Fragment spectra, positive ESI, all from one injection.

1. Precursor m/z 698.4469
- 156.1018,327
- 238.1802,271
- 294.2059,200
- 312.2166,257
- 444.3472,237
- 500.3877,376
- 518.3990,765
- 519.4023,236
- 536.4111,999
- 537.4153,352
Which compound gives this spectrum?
Formula candidates: C37H64NO11+ (94% of fragment height). Assuming C37H64NO11+: fragment formulas: 536.4111 C35H54NO3+, 518.3990 C35H52NO2+, 500.3877 C35H50NO+, 444.3472 C28H46NO3+, 312.2166 C17H30NO4+, 294.2059 C17H28NO3+, 238.1802 C14H24NO2+, 156.1018 C8H14NO2+. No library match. Observed at 834 s.

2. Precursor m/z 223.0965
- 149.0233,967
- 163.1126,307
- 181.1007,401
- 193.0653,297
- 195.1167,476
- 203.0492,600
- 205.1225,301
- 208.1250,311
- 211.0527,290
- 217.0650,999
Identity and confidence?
The ion is C12H15O4+. A better scan would help confirm this. Observed at 840 s.

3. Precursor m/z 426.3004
- 90.0547,597 C3H8NO2+
- 172.0966,162 C8H14NO3+
- 213.1637,216 C16H21+
- 295.2405,151
- 296.2451,172
- 319.2415,316 C24H31+
- 320.2450,396
- 337.2523,798 C24H33O+ loss of C3H7NO2
- 338.2556,999
- 426.3002,636 C27H40NO3+ (precursor)
What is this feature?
C27H40NO3+; most likely C27H43NO5 as [M+H-2H2O]+. No structure assigned. Class: Steroids and steroid derivatives. Observed at 842 s.

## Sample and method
Source given for the study: environmental samples
Instrument: Q Exactive
Preparation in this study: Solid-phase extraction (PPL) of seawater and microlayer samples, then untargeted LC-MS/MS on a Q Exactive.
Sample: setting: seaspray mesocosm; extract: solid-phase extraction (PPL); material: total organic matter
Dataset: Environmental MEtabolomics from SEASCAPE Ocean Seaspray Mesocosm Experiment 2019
